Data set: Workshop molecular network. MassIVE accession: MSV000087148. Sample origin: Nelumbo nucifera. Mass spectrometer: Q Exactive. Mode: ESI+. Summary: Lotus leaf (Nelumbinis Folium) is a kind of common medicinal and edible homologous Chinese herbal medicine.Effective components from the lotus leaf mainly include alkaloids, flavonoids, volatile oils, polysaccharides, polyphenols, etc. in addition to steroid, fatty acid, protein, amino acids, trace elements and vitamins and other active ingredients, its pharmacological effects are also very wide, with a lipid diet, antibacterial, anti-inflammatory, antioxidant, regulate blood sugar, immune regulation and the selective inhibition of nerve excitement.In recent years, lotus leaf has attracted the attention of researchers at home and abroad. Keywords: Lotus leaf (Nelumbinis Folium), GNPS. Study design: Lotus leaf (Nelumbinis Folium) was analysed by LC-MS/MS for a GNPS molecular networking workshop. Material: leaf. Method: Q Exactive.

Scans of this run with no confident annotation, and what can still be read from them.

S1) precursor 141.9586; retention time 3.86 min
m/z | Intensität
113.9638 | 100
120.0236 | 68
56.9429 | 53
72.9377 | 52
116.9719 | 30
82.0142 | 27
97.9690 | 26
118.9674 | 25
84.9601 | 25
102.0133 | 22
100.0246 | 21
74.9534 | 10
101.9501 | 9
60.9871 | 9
Reads as inorganic or metal-containing ion. Confidence 0.80.

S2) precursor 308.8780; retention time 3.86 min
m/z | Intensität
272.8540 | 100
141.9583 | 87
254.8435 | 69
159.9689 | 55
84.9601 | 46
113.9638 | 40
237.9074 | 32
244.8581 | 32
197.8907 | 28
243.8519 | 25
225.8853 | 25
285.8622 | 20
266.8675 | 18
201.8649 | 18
Reads as inorganic or metal-containing ion. Confidence 0.80.

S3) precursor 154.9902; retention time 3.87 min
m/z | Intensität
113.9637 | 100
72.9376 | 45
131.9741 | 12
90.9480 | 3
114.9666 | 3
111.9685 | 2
Reads as inorganic or metal-containing ion. Confidence 0.80.

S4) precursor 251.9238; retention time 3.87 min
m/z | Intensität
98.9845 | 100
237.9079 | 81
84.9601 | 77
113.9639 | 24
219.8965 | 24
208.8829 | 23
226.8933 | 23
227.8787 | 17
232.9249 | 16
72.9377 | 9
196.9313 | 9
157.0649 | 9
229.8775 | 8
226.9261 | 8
Reads as inorganic or metal-containing ion. Confidence 0.80.

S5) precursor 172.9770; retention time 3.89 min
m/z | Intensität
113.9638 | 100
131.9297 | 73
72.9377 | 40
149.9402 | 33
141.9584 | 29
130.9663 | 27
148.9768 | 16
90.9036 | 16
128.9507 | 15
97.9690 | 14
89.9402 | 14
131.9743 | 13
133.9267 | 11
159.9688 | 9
Reads as inorganic or metal-containing ion. Confidence 0.80.

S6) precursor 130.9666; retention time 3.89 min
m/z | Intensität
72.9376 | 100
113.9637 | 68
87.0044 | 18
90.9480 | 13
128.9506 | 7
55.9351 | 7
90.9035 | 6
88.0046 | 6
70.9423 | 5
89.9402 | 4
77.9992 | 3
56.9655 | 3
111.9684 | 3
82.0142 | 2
Reads as inorganic or metal-containing ion. Confidence 0.80.

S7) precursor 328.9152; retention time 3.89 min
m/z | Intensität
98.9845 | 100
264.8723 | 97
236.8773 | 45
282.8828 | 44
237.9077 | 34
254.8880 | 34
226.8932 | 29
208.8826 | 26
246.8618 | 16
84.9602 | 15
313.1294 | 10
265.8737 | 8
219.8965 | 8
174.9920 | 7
Reads as inorganic or metal-containing ion. Confidence 0.80.

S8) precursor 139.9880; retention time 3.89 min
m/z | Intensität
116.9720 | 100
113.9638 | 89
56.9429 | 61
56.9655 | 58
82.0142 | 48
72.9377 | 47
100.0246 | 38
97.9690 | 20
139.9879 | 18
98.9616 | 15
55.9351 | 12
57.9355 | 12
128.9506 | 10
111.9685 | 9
Reads as inorganic or metal-containing ion. Confidence 0.80.

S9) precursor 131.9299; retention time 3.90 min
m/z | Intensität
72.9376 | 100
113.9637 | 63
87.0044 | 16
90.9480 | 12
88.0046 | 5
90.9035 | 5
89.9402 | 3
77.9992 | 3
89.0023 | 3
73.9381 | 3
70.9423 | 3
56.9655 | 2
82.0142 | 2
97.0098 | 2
Reads as inorganic or metal-containing ion. Confidence 0.80.

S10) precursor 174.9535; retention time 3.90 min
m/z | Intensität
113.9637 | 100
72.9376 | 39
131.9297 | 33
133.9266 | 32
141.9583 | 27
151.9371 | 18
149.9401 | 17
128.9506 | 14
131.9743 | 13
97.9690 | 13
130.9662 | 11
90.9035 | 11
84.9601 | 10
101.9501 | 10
Reads as inorganic or metal-containing ion. Confidence 0.80.

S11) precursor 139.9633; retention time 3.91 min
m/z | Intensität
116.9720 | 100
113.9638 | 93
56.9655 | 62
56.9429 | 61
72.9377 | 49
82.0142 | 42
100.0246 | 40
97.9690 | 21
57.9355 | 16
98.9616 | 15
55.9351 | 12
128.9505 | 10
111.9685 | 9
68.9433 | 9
Reads as inorganic or metal-containing ion. Confidence 0.80.

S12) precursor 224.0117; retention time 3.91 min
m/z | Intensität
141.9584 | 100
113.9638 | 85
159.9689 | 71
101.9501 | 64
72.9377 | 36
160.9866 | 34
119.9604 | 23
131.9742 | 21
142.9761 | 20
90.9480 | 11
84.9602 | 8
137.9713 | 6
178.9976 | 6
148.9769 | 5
Reads as inorganic or metal-containing ion. Confidence 0.80.

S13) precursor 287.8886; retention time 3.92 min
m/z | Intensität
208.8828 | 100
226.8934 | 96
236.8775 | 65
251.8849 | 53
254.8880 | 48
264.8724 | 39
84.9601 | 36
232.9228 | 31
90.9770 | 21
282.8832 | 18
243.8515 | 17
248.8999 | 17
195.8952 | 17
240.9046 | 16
Reads as inorganic or metal-containing ion. Confidence 0.65.

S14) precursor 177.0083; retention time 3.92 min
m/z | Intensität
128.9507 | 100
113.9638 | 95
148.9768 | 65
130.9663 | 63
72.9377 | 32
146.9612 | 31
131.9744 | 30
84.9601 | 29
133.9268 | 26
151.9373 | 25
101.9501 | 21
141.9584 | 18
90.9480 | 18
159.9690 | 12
Reads as inorganic or metal-containing ion. Confidence 0.80.

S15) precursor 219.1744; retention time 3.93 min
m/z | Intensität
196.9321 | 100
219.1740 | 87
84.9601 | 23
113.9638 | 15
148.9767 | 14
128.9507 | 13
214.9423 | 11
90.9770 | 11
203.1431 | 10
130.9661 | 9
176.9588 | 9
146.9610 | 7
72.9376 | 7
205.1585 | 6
Ion formula probably C15H23O+. Some main peaks are unassigned, so the spectrum may be mixed.

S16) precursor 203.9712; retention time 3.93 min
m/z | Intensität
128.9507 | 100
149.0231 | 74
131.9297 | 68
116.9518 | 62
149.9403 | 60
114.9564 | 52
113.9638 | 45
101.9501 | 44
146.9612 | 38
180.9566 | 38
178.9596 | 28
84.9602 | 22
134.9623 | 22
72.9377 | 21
Reads as inorganic or metal-containing ion. Confidence 0.80.

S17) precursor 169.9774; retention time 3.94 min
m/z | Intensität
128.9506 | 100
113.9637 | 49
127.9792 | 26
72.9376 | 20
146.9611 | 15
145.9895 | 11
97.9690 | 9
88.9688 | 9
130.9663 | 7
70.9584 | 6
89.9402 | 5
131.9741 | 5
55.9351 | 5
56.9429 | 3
Reads as inorganic or metal-containing ion. Confidence 0.80.

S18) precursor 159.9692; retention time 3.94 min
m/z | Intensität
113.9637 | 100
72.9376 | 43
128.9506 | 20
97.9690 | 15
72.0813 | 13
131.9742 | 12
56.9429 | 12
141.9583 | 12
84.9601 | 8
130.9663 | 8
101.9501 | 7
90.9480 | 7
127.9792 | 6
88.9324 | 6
Reads as inorganic or metal-containing ion. Confidence 0.80.

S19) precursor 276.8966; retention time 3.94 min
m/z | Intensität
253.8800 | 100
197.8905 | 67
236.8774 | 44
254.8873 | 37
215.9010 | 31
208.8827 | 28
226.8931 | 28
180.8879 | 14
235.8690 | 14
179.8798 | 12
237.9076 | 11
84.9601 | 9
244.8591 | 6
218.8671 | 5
Reads as inorganic or metal-containing ion. Confidence 0.80.

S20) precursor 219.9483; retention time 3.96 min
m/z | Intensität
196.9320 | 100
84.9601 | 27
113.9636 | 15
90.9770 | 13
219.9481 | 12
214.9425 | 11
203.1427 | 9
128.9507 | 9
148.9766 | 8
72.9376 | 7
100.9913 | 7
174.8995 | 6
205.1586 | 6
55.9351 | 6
Reads as inorganic or metal-containing ion. Confidence 0.80.

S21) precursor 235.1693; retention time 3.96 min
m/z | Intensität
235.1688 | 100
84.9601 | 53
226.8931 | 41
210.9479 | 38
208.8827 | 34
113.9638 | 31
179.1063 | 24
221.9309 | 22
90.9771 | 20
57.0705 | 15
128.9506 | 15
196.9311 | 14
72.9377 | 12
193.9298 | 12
Ion formula probably C15H23O2+. Some main peaks are unassigned, so the spectrum may be mixed.

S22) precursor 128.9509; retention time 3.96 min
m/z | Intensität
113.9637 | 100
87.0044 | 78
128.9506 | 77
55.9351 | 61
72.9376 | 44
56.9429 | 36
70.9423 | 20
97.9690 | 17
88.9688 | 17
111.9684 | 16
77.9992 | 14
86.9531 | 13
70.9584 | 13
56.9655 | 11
Reads as inorganic or metal-containing ion. Confidence 0.80.

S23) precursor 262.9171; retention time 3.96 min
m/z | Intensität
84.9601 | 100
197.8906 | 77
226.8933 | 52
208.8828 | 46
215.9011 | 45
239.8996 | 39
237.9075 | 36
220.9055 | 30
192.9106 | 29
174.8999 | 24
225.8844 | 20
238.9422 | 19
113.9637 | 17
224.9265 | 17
Reads as inorganic or metal-containing ion. Confidence 0.80.

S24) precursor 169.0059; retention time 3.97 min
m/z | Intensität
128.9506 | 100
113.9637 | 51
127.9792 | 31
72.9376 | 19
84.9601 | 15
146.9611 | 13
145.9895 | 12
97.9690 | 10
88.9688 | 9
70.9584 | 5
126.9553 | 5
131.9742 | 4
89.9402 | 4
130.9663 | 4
Reads as inorganic or metal-containing ion. Confidence 0.80.

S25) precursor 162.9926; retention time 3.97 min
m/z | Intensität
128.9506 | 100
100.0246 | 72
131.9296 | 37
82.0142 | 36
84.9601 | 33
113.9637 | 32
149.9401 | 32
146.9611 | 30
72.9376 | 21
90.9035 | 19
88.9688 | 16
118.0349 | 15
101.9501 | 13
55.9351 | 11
Reads as inorganic or metal-containing ion. Confidence 0.80.

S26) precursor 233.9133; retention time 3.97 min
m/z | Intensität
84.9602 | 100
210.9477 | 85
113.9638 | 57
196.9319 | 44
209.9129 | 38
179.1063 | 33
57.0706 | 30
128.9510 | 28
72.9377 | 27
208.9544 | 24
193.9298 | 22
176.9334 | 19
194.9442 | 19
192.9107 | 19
Reads as inorganic or metal-containing ion. Confidence 0.80.

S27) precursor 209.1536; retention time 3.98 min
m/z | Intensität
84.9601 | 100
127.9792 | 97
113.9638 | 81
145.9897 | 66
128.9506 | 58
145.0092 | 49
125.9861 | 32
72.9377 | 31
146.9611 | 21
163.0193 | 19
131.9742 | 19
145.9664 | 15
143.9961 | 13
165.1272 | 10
Ion formula probably C13H21O2+. The call may need more than this one scan. Some main peaks are unassigned, so the spectrum may be mixed.

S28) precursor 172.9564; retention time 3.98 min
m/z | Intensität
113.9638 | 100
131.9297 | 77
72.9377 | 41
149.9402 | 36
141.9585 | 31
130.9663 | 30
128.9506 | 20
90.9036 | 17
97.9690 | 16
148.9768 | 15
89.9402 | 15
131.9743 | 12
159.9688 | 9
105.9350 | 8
Reads as inorganic or metal-containing ion. Confidence 0.65.

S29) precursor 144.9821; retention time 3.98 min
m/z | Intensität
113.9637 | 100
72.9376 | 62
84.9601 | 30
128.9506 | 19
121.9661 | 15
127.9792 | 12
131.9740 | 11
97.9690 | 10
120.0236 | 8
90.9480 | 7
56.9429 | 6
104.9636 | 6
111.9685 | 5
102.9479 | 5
Reads as inorganic or metal-containing ion. Confidence 0.80.
